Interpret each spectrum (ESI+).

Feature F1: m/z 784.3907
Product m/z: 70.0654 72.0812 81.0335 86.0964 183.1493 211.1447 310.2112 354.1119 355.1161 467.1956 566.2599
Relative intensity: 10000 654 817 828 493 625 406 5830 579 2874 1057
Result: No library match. No formula scored well. By mass alone: 86.0964 C5H12N+, 81.0335 C5H5O+, 72.0812 C4H10N+, 70.0654 C4H8N+. Possible markers: 70.0654 (proline immonium). Observed at 4.3 min.

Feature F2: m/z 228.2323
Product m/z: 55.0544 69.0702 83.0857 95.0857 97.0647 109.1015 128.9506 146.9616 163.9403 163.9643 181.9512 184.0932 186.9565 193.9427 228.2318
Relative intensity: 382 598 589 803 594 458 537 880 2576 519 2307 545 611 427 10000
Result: Best ion formula, uncertain: C14H30NO+. Observed at 4.3 min.

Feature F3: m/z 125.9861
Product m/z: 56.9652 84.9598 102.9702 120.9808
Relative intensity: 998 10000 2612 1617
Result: Probably not a sample metabolite as such: calcium adduct ion, CaC3H4NO2+. Observed at 4.4 min.

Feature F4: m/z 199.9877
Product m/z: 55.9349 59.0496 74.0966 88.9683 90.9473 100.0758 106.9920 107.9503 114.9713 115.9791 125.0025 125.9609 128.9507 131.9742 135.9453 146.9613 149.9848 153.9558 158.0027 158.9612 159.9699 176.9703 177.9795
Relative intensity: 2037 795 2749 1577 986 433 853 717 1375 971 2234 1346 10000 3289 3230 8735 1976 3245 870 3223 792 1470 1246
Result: Likely inorganic or metal-containing ion. Observed at 4.4 min.

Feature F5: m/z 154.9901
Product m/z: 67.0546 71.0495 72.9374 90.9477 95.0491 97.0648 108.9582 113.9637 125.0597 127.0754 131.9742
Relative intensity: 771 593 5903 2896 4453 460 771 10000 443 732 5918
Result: Likely inorganic or metal-containing ion. Observed at 4.4 min.

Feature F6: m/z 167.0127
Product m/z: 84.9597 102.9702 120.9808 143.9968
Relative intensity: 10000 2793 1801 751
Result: Likely inorganic or metal-containing ion. Observed at 4.4 min.

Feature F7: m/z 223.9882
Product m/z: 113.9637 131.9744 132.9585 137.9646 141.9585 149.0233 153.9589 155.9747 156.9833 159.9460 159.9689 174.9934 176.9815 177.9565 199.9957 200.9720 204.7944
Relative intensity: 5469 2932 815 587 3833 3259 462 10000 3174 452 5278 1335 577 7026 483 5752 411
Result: Likely inorganic or metal-containing ion. Observed at 4.5 min.

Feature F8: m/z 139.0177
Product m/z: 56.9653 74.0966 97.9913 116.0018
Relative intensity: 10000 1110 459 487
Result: Likely inorganic or metal-containing ion. Observed at 4.5 min.

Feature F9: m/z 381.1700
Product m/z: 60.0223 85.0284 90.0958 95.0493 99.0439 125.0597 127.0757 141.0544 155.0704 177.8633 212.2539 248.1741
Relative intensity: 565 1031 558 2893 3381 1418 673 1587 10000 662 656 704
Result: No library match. Ranked ion formulas (unconfirmed): C23H25O5+, score 0.88. If right, neutral C23H24O5, [M+H]+. Under C23H25O5+: assigned ions: 155.0704 C8H11O3+, 141.0544 C7H9O3+, 127.0757 C7H11O2+, 125.0597 C7H9O2+, 99.0439 C5H7O2+, 95.0493 C6H7O+, 85.0284 C4H5O2+. Observed at 4.5 min.

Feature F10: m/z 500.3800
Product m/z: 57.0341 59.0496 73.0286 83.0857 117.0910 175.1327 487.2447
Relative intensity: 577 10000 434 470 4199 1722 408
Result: Likely PPG (8), CC(O)COC(C)COC(C)COC(C)COC(C)COC(C)COC(C)COC(C)CO (C24H50O9, [M+NH4]+). Class: Organooxygen compounds. Observed at 4.5 min.
Fragment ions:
- 57.0341 = C3H5O+
- 59.0496 = C3H7O+
- 73.0286 = C3H5O2+
- 83.0857 = C6H11+
- 117.0910 = C6H13O2+
- 175.1327 = C9H19O3+
Chance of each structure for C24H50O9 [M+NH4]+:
- PPG (8), CC(O)COC(C)COC(C)COC(C)COC(C)COC(C)COC(C)COC(C)CO 71%
- CC(O)COC(C)COC(C)COC(C)COCC(C)OCC(C)OCC(C)OCC(C)O 6%
- not listed 23%

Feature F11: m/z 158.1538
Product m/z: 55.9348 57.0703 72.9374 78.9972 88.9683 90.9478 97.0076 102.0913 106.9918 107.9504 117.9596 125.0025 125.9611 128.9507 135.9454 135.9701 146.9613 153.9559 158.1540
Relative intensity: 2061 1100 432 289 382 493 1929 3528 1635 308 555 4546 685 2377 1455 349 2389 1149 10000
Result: C9H20NO+; most likely C9H19NO as [M+H]+. No structure assigned. Much of the strong signal is not assigned to this ion. Observed at 4.5 min.

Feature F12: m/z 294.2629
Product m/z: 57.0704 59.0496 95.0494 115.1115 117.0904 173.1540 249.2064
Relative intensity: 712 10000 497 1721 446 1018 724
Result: Best ion formula, uncertain: C15H36NO4+. Observed at 4.5 min.
Fragment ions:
- 57.0704 = C4H9+
- 59.0496 = C3H7O+
- 95.0494 = C6H7O+
- 115.1115 = C7H15O+
- 117.0904 = C6H13O2+
- 249.2064 = C13H29O4+ loss of C2H7N
Chance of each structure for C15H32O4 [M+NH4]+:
- 1-[2-[2-(2-ethoxypropoxy)propoxy]propoxy]butane, CCCCOCC(C)OCC(C)OCC(C)OCC 17%
- CCCCOC(C)COC(C)COC(C)COCC 4%
- not listed 79%

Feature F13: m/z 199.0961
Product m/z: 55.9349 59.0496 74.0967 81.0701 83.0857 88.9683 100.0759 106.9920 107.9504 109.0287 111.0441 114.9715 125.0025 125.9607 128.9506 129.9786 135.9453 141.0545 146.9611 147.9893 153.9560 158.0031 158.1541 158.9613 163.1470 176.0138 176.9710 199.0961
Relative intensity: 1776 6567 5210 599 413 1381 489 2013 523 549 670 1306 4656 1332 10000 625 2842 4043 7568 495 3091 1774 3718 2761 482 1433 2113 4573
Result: The ion is C10H15O4+. This scan alone may not settle the call. Much of the strong signal is not assigned to this ion. Observed at 4.5 min.

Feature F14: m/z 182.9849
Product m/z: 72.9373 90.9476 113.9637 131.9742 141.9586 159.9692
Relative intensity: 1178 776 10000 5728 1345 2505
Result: Likely inorganic or metal-containing ion. Observed at 4.6 min.

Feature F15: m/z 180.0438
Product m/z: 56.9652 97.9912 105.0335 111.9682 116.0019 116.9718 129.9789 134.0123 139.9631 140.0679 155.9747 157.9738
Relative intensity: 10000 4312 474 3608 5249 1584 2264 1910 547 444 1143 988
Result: Probably not a sample metabolite as such: calcium adduct ion, CaC6H10N3O+. Observed at 4.6 min.

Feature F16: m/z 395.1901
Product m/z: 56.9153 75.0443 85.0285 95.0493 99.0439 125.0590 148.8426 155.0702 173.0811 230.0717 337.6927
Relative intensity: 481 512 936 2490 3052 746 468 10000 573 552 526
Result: C17H31O10+; most likely C17H30O10 as [M+H]+. No structure assigned. Observed at 4.6 min.
Fragment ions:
- 75.0443 = C3H7O2+
- 85.0285 = C4H5O2+
- 95.0493 = C6H7O+
- 99.0439 = C5H7O2+
- 125.0590 = C7H9O2+
- 155.0702 = C8H11O3+
- 173.0811 = C8H13O4+
Chance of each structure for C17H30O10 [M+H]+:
- COCC1OC(OC2C3COC(O3)C(OC)C2OC)C(OC)C(OC)C1O (in silico) 10%
- COCC1OC(OC2C3COC(O3)C(O)C2OC)C(OC)C(OC)C1OC (in silico) 3%
- COCC1OC(OC2C=C(OC)C(O)OC2CO)C(OC)C(OC)C1OC 3%
- COCC1OC(OC2C3COC(O3)C(OC)C2OC)C(O)C(OC)C1OC (in silico) 3%
- not listed 81%

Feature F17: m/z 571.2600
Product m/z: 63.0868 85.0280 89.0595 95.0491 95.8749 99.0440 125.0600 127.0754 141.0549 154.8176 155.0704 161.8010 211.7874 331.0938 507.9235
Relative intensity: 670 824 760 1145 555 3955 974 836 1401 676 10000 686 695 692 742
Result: C24H43O15+; most likely C24H42O15 as [M+H]+. No structure assigned. Observed at 4.6 min.
Fragment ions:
- 85.0280 = C4H5O2+
- 89.0595 = C4H9O2+
- 95.0491 = C6H7O+
- 99.0440 = C5H7O2+
- 125.0600 = C7H9O2+
- 127.0754 = C7H11O2+
- 141.0549 = C7H9O3+
- 155.0704 = C8H11O3+
Chance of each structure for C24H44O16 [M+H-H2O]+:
- COCC1OC(OC2C(COC)OC(OC3C(COC)OC(O)C(OC)C3O)C(OC)C2O)C(OC)C(O)C1O 14%
- COCC1OC(OC2C(COC)OC(OC3C(COC)OC(O)C(O)C3OC)C(O)C2OC)C(O)C(OC)C1O 6%
- COC1C(O)OC(CO)C(OC2OC(CO)C(OC3OC(CO)C(O)C(OC)C3OC)C(OC)C2OC)C1OC 4%
- not listed 76%

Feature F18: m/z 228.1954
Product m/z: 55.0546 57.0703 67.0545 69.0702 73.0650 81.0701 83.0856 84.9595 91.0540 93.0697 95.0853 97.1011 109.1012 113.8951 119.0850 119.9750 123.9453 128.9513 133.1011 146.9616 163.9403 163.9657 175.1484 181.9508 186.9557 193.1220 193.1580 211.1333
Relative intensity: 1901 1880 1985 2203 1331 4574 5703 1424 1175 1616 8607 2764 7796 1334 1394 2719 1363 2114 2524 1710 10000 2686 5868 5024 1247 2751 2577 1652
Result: The ion is C13H26NO2+. Observed at 4.6 min.
Fragment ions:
- 55.0546 = C4H7+
- 57.0703 = C4H9+
- 67.0545 = C5H7+
- 69.0702 = C5H9+
- 73.0650 = C4H9O+
- 81.0701 = C6H9+
- 83.0856 = C6H11+
- 91.0540 = C7H7+
- 93.0697 = C7H9+
- 95.0853 = C7H11+
- 97.1011 = C7H13+
- 109.1012 = C8H13+
- 119.0850 = C9H11+
- 133.1011 = C10H13+ loss of C3H13NO2
- 175.1484 = C13H19+ loss of 2 H2O + NH3
- 193.1580 = C13H21O+ loss of H2O + NH3

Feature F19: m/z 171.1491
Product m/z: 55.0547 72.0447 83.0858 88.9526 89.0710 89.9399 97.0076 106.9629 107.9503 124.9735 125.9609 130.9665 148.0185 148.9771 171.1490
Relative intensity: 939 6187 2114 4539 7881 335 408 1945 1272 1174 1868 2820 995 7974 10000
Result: The ion is C9H19N2O+. Observed at 4.7 min.

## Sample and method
Source: Homo sapiens
Mass spectrometer: Q Exactive
Material: saliva
Extract: 80% methanol
Time: 10:00 h
Project: SEED - Saliva Dataset
